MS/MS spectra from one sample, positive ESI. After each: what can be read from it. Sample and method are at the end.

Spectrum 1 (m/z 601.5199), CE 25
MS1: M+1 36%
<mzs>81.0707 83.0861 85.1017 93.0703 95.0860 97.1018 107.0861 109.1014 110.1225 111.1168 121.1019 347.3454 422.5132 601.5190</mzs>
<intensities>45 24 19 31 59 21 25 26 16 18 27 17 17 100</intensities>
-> Likely formula C39H70O5 ([M+H-H2O]+, ion C39H69O4+). Likely class: Glycerolipids. Eluted at 453 s.
Assigned peaks: 81.0707 C6H9+ | 83.0861 C6H11+ | 85.1017 C6H13+ | 93.0703 C7H9+ | 95.0860 C7H11+ | 97.1018 C7H13+ | 107.0861 C8H11+ | 109.1014 C8H13+ | 111.1168 C8H15+ | 121.1019 C9H13+ | 601.5190 precursor

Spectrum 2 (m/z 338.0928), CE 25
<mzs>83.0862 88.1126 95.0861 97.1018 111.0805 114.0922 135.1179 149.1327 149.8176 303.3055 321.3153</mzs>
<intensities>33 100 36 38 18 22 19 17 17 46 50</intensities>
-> By mass alone: 135.1179 C10H15+, 114.0922 C6H12NO+, 97.1018 C7H13+, 95.0861 C7H11+, 88.1126 C5H14N+, 83.0862 C6H11+. Formula: undetermined. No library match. The spectrum may be mixed. Eluted at 455 s.

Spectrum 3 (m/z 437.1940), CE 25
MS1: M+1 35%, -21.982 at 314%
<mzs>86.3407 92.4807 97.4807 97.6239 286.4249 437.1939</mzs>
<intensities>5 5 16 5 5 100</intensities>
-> Best ion formula, uncertain: C24H30NaO6+. Another ion of the same compound would help confirm this. Eluted at 455 s.

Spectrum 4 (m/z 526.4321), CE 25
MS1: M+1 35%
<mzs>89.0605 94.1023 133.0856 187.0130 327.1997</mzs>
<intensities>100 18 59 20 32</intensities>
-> Best ion formula, uncertain: C27H60NO8+. Eluted at 455 s.
Ranked candidates for C27H56O8 [M+NH4]+: CCCCCCCCCCCCCOCCOCCOCCOCCOCCOCCOCCO: 0.12 | something else: 0.88

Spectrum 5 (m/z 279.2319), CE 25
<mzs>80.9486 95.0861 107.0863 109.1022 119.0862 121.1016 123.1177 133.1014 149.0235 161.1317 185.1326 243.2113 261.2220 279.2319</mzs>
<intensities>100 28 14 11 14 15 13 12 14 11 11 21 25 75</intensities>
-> Composition C18H31O2+; not identified further. The spectrum may be mixed. Eluted at 456 s.
Assigned peaks: 95.0861 C7H11+ | 107.0863 C8H11+ | 109.1022 C8H13+ | 119.0862 C9H11+ | 121.1016 C9H13+ | 123.1177 C9H15+ | 133.1014 C10H13+ | 243.2113 C18H27+ (2 H2O lost) | 261.2220 C18H29O+ (H2O lost) | 279.2319 precursor

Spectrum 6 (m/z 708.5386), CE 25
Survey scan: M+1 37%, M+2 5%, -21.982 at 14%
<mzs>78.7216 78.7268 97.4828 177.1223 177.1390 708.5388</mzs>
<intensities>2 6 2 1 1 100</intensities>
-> Composition C39H75NNaO8+; not identified further. Another ion of the same compound would help confirm this. Eluted at 475 s.

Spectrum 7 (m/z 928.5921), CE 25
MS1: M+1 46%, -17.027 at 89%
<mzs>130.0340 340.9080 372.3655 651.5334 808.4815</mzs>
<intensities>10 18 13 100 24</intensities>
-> Likely formula C49H83O13P ([M+NH4]+, ion C49H87NO13P+). Eluted at 479 s.
Assigned peaks: 372.3655 C26H46N+ | 651.5334 C36H76O7P+

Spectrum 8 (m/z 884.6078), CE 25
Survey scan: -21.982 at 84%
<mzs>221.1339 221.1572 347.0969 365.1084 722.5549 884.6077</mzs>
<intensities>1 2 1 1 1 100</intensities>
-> Best ion formula, uncertain: C46H87NNaO13+. Eluted at 482 s.

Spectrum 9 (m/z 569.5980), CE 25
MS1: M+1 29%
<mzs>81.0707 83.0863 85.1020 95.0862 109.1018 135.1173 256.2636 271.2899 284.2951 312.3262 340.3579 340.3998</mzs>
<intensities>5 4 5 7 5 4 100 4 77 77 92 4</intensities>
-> By mass alone: 109.1018 C8H13+, 95.0862 C7H11+. Formula: undetermined. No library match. Eluted at 485 s.

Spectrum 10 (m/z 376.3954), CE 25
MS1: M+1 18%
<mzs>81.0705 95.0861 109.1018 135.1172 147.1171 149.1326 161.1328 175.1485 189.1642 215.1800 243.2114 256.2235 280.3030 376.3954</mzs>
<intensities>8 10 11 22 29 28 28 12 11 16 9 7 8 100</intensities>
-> By mass alone: 161.1328 C12H17+, 147.1171 C11H15+, 135.1172 C10H15+, 109.1018 C8H13+, 95.0861 C7H11+, 81.0705 C6H9+. Formula: undetermined. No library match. Eluted at 487 s.

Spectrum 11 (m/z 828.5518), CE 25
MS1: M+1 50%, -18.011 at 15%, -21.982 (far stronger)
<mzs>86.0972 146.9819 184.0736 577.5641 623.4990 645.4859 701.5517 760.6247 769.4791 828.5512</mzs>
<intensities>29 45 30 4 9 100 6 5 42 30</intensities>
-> Best ion formula, uncertain: C46H80NNaO8P+. Likely class: Glycerophospholipids. Eluted at 488 s.
Assigned peaks: 86.0972 C5H12N+ | 146.9819 C2H5NaO4P+ | 645.4859 C34H71NaO7P+ | 828.5512 precursor

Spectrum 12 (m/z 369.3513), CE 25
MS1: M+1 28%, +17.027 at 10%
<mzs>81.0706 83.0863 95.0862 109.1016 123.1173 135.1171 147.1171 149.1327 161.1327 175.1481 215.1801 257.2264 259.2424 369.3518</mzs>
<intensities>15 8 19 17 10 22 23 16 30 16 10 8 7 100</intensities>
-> [M+H-2H2O]+ of C27H48O2; a weak lead is 5-beta-cholestan-3-beta,6-beta-diol, CC(C)CCCC(C)C1CCC2C3CC(O)C4CC(O)CCC4(C)C3CCC12C or something close to it. Likely class: Steroids and steroid derivatives. Eluted at 494 s.
Ranked candidates: Cholesterol, CC(C)CCCC(C)C1CCC2C3CC=C4CC(O)CCC4(C)C3CCC12C as [M+H-H2O]+: 0.30 | 5-beta-cholestan-3-beta,6-beta-diol, CC(C)CCCC(C)C1CCC2C3CC(O)C4CC(O)CCC4(C)C3CCC12C as [M+H-2H2O]+: 0.05 | something else: 0.65
Assigned peaks: 81.0706 C6H9+ | 83.0863 C6H11+ | 95.0862 C7H11+ | 109.1016 C8H13+ | 123.1173 C9H15+ | 135.1171 C10H15+ | 147.1171 C11H15+ | 149.1327 C11H17+ | 161.1327 C12H17+ | 175.1481 C13H19+ | 215.1801 C16H23+ | 369.3518 precursor

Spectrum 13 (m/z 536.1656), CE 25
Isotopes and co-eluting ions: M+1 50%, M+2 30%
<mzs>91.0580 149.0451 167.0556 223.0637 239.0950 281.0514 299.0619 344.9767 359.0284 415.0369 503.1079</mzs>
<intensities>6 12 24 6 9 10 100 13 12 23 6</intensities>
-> Reads as siloxane background ion. Eluted at 497 s.

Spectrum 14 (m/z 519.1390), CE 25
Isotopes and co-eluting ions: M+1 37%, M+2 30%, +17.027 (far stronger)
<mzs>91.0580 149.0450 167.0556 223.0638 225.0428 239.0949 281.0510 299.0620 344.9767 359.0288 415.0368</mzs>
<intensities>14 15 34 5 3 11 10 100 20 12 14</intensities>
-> Reads as siloxane background ion. Eluted at 501 s.

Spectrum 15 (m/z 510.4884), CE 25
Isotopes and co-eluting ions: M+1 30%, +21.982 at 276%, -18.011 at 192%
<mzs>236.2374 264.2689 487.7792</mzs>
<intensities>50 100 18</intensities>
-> Composition C32H64NO3+; not identified further. Eluted at 501 s.

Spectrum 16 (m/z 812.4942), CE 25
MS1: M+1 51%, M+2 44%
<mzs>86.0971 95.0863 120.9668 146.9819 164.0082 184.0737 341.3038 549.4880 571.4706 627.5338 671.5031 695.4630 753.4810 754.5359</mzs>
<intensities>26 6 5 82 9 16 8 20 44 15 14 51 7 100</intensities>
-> By mass alone: 95.0863 C7H11+, 86.0971 C5H12N+. Formula: undetermined. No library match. Eluted at 502 s.

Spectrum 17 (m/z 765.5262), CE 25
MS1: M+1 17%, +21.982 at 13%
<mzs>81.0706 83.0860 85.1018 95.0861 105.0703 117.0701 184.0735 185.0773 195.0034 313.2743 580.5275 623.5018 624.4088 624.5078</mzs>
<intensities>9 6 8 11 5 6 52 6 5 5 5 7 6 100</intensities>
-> Composition C43H75NO8P+; not identified further. Likely class: Glycerophospholipids. What was isolated is the M+1 isotope of that ion. Eluted at 504 s.

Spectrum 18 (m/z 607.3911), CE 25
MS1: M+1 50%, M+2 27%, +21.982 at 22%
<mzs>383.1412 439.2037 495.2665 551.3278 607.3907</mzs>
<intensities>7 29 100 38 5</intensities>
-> Likely formula C38H55O4P ([M+H]+, ion C38H56O4P+). Eluted at 506 s.

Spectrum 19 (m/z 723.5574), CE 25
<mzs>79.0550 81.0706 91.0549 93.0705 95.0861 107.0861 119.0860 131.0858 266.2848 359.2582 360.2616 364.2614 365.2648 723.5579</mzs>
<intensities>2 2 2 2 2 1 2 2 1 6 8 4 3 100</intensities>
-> By mass alone: 131.0858 C10H11+, 119.0860 C9H11+, 107.0861 C8H11+, 95.0861 C7H11+, 93.0705 C7H9+, 91.0549 C7H7+, 81.0706 C6H9+, 79.0550 C6H7+. Possible markers: 91.0549 (benzyl or tropylium). Formula: undetermined. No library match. The spectrum may be mixed. Eluted at 507 s.

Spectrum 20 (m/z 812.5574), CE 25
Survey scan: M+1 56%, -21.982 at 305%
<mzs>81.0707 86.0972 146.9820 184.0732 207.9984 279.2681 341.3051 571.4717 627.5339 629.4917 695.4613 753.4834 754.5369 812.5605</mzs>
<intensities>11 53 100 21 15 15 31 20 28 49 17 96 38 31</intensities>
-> Likely the lipid PC O-38:7 (C46H80NO7P, [M+Na]+). Another ion of the same compound would help confirm this. Eluted at 516 s.
Assigned peaks: 81.0707 C6H9+ | 86.0972 C5H12N+ | 146.9820 C2H5NaO4P+ | 184.0732 C9H12O4+• | 207.9984 C3H8NNaO6P+ | 279.2681 C17H36NaO+ | 571.4717 C35H64NaO4+ | 627.5339 C39H72NaO4+ | 812.5605 precursor

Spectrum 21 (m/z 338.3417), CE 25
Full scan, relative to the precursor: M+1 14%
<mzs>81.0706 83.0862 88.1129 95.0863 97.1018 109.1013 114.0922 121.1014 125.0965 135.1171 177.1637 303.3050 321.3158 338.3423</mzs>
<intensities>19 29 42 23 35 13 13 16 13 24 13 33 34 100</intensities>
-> Likely formula C22H43NO ([M+H]+, ion C22H44NO+). Likely class: Fatty Acyls. Eluted at 520 s.
Assigned peaks: 81.0706 C6H9+ | 83.0862 C6H11+ | 88.1129 C5H14N+ | 95.0863 C7H11+ | 97.1018 C7H13+ | 109.1013 C8H13+ | 114.0922 C6H12NO+ | 121.1014 C9H13+ | 125.0965 C8H13O+ | 135.1171 C10H15+ | 321.3158 C22H41O+ (NH3 lost) | 338.3423 precursor

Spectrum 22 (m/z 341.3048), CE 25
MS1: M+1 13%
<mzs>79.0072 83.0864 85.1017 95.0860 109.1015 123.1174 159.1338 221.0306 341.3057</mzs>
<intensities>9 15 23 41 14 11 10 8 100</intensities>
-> Best ion formula, uncertain: C21H41O3+. Eluted at 520 s.
Ranked candidates for C21H40O3 [M+H]+: Glycidyl stearate, CCCCCCCCCCCCCCCCCC(=O)OCC1CO1: 0.17 | something else: 0.83
Assigned peaks: 83.0864 C6H11+ | 85.1017 C6H13+ | 95.0860 C7H11+ | 109.1015 C8H13+ | 123.1174 C9H15+ | 341.3057 precursor

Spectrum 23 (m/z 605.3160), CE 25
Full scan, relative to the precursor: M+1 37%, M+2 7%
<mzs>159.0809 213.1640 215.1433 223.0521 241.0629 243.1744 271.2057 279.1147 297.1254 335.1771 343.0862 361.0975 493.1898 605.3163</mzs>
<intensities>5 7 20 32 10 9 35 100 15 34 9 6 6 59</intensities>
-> [M+H]+ of C33H50O6P2, probably Bis (2,4-di-tert-butylphenyl) pentaerythritol diphosphite, CC(C)(C)c1ccc(OP2OCC3(CO2)COP(Oc2ccc(C(C)(C)C)cc2C(C)(C)C)OC3)c(C(C)(C)C)c1. Eluted at 524 s.

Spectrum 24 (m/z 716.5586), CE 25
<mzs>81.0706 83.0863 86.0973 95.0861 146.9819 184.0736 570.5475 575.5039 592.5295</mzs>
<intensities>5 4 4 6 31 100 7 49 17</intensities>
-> Likely formula C40H78NO7P ([M+H]+, ion C40H79NO7P+). Likely class: Glycerophospholipids. The spectrum may be mixed. Eluted at 529 s.
Assigned peaks: 81.0706 C6H9+ | 83.0863 C6H11+ | 95.0861 C7H11+ | 184.0736 C5H15NO4P+ | 570.5475 C35H72NO4+

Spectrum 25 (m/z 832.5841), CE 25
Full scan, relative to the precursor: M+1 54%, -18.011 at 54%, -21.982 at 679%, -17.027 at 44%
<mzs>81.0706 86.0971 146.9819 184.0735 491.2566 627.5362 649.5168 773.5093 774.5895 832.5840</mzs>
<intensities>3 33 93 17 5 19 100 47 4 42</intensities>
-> Composition C46H84NNaO8P+; not identified further. Likely class: Glycerophospholipids. Eluted at 538 s.
Assigned peaks: 86.0971 C5H12N+ | 146.9819 C2H5NaO4P+ | 491.2566 C25H41NaO6P+ | 832.5840 precursor

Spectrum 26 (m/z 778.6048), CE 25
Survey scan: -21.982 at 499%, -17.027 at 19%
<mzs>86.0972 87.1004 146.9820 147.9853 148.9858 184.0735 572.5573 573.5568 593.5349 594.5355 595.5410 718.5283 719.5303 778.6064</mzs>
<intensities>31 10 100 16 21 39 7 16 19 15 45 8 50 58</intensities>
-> By mass alone: 86.0972 C5H12N+. Formula: undetermined. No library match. Eluted at 541 s.

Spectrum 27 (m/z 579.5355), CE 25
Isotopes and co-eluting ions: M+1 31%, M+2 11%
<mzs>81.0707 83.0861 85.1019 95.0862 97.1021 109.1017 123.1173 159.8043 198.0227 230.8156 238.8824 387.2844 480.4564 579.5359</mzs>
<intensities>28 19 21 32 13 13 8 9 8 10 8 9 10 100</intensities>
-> Best ion formula, uncertain: C37H71O4+. Eluted at 548 s.
Assigned peaks: 81.0707 C6H9+ | 83.0861 C6H11+ | 85.1019 C6H13+ | 95.0862 C7H11+ | 97.1021 C7H13+ | 109.1017 C8H13+ | 123.1173 C9H15+ | 579.5359 precursor

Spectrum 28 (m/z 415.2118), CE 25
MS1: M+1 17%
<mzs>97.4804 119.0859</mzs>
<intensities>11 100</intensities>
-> Best ion formula, uncertain: C24H31O6+. A better scan would help confirm this. Eluted at 549 s.
Ranked candidates: Schizandrin, COc1cc2c(c(OC)c1OC)-c1c(cc(OC)c(OC)c1OC)CC(C)(O)C(C)C2 as [M+H-H2O]+: 0.28 | Dimethyldibenzylidene sorbitol, Cc1ccc(C2OC3COC(c4ccc(C)c(C)c4)OC3C(C(O)CO)O2)cc1C as [M+H]+: 0.06 | CCc1ccc(C2OC3COC(c4ccc(CC)cc4)OC3C(C(O)CO)O2)cc1 as [M+H]+: 0.04 | something else: 0.62
Assigned peaks: 119.0859 C9H11+

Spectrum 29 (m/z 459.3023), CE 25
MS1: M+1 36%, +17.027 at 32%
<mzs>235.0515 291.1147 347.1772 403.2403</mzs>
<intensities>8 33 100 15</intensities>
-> Best ion formula, uncertain: C28H44O3P+. Eluted at 555 s.

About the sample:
Organism or sample type: Homo sapiens
Mass spectrometer: Thermo Q Exactive Orbitrap
This injection: a blank or control run
Run details: method: positive ion mode; extract: methanol-chloroform lipid extraction; genotype: control shRNA (shNC); material: renal cancer cells; medium: DMEM with 10% fetal bovine serum; strain: RCC4
Data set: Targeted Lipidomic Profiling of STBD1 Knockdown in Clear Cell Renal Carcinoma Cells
